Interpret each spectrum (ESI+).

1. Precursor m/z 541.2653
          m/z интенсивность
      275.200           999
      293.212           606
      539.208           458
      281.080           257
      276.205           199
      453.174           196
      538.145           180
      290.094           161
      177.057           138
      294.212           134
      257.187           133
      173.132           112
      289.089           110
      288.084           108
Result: Composition C27H41O11+; not identified further. A better scan would help confirm this. Retention time: 224 s.
Fragment ions: 173.132 = C13H17+; 275.200 = C18H27O2+; 281.080 = C17H13O4+; 288.084 = C12H16O8+•; 290.094 = C19H14O3+•; 293.212 = C18H29O3+; 453.174 = C22H29O10+ loss of C5H12O

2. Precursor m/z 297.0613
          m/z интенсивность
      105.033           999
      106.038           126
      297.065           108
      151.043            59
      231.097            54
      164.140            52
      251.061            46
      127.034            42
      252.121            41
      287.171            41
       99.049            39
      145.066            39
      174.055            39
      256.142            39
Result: Ion formula probably C13H13O8+. This ion alone may not settle the call. Retention time: 225 s.
Fragment ions: 105.033 = C7H5O+ loss of C6H8O7

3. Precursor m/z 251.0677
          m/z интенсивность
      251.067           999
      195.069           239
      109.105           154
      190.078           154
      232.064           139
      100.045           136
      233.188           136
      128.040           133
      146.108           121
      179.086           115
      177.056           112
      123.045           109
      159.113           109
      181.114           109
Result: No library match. No formula scored well. Fragments with one fitting formula: 159.113 C7H15N2O2+. Retention time: 226 s.

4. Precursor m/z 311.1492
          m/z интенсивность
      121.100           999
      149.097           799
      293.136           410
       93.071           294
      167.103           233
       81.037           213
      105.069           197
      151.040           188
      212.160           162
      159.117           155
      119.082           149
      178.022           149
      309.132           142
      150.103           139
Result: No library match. No formula scored well. Neutral losses: C6H10O5 to 149.097. Fragments with one fitting formula: 159.117 C12H15+, 121.100 C9H13+, 105.069 C8H9+. Retention time: 228 s.

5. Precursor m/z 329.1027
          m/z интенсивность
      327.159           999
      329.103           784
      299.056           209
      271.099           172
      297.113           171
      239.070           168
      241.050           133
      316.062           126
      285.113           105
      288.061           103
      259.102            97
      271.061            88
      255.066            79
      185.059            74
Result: Ion formula probably C18H17O6+. Retention time: 228 s.

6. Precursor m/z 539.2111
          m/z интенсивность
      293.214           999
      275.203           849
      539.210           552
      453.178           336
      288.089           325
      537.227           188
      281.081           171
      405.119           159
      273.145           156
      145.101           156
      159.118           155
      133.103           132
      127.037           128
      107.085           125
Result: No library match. No formula scored well. Fragments with one fitting formula: 145.101 C11H13+. Retention time: 229 s.

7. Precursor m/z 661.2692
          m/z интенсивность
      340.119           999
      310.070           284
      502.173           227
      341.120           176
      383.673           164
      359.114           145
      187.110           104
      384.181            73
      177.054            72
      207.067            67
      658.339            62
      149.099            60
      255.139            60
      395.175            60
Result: Composition C30H45O16+; not identified further. A better scan would help confirm this. Some main peaks are unassigned, so the spectrum may be mixed. Retention time: 232 s.

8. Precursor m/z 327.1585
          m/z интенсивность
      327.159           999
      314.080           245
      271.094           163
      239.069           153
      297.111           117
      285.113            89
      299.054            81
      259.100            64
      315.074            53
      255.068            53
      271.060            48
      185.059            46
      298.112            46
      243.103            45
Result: Composition C20H23O4+; not identified further. A better scan would help confirm this. Retention time: 235 s.

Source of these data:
Organism or sample type: Citrus sinensis
Mass spectrometer: maXis 4G
Preparation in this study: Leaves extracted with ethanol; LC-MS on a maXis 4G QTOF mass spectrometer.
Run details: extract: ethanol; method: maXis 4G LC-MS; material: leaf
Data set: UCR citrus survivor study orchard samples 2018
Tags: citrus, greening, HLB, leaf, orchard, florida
